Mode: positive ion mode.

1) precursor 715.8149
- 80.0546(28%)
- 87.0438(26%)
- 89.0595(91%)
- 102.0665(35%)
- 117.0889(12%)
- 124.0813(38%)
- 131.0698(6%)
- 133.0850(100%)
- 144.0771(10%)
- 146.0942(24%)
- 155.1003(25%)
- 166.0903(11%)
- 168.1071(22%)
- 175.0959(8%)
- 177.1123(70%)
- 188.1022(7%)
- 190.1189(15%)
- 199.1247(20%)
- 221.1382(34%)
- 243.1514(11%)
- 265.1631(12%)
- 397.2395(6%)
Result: Small ions: 89.0595 C4H9O2+, 87.0438 C4H7O2+. Possible markers: 89.0595 (polyethylene glycol unit). No confident formula. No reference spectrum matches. tR 4.6 min.

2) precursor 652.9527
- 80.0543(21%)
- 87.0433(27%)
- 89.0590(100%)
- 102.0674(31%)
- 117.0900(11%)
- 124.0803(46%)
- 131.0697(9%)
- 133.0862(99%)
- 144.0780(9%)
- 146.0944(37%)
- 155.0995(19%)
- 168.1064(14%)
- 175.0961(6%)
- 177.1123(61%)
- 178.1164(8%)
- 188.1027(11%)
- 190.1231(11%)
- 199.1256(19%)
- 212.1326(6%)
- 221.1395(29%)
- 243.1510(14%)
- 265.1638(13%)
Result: Small ions: 89.0590 C4H9O2+, 87.0433 C4H7O2+. Possible markers: 89.0590 (polyethylene glycol unit). No confident formula. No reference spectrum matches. tR 4.6 min.

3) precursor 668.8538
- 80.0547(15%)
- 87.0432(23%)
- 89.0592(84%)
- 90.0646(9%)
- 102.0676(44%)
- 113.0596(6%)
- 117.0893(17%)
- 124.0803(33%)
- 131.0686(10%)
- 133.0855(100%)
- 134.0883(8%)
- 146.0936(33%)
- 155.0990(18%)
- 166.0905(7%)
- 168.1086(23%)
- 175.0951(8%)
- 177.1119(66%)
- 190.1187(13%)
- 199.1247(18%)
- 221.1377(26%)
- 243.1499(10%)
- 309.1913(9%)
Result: Small ions: 89.0592 C4H9O2+, 87.0432 C4H7O2+. Possible markers: 89.0592 (polyethylene glycol unit). No confident formula. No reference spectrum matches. tR 4.6 min.

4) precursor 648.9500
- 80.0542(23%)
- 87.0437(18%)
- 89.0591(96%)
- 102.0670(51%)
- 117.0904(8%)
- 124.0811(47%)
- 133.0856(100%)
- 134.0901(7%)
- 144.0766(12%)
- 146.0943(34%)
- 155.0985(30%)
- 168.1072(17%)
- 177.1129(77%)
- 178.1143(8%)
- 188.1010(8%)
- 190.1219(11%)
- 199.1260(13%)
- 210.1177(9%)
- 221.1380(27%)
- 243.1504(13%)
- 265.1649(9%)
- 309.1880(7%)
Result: Small ions: 89.0591 C4H9O2+, 87.0437 C4H7O2+. Possible markers: 89.0591 (polyethylene glycol unit). No confident formula. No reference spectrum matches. tR 4.6 min.

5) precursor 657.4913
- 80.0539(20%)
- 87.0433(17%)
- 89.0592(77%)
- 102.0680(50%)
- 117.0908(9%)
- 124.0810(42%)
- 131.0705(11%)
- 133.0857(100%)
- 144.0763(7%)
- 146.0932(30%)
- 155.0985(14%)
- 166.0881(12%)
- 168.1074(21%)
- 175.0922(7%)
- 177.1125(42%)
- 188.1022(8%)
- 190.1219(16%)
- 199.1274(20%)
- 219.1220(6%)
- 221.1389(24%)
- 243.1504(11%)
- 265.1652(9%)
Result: Ion formula probably C37H69O9+. Confidence 0.59. tR 4.7 min.
Peak assignments: 265.1652 C12H25O6+; 219.1220 C10H19O5+; 131.0705 C6H11O3+; 117.0908 C6H13O2+; 87.0433 C4H7O2+

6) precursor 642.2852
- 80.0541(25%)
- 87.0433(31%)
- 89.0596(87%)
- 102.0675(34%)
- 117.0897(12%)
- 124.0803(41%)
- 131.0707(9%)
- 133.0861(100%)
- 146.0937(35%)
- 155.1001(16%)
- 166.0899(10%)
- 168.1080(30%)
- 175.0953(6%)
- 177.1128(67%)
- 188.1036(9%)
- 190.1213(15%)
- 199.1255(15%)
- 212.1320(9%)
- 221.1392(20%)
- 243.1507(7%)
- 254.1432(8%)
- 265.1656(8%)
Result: Small ions: 131.0707 C6H11O3+, 89.0596 C4H9O2+, 87.0433 C4H7O2+. Possible markers: 89.0596 (polyethylene glycol unit). No confident formula. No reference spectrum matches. tR 4.6 min.

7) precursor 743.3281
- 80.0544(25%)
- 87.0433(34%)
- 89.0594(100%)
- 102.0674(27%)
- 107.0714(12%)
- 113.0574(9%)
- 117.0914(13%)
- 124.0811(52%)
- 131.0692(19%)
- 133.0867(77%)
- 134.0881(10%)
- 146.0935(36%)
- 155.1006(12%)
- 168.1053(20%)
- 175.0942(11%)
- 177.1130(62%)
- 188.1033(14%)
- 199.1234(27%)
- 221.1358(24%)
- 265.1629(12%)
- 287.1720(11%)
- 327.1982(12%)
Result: Small ions: 117.0914 C6H13O2+, 89.0594 C4H9O2+, 87.0433 C4H7O2+. Possible markers: 89.0594 (polyethylene glycol unit). No confident formula. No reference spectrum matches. tR 4.6 min.

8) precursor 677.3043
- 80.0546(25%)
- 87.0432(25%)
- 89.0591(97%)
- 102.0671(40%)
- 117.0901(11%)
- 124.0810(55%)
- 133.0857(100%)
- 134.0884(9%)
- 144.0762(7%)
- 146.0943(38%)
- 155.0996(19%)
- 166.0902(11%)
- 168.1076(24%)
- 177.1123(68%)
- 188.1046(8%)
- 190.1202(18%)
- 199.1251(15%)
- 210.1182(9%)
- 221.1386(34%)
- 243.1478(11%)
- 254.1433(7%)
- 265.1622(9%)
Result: Small ions: 144.0762 C5H10N3O2+, 89.0591 C4H9O2+, 87.0432 C4H7O2+. Possible markers: 89.0591 (polyethylene glycol unit). No confident formula. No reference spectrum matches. tR 4.6 min.

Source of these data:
Organism: Homo sapiens
MS platform: maXis
Study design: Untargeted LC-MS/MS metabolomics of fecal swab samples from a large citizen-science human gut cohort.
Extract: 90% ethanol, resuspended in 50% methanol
Material: feces
Clinical group: unhealthy (not otherwise specified)
Study: AmericanGut3K dataset
Repository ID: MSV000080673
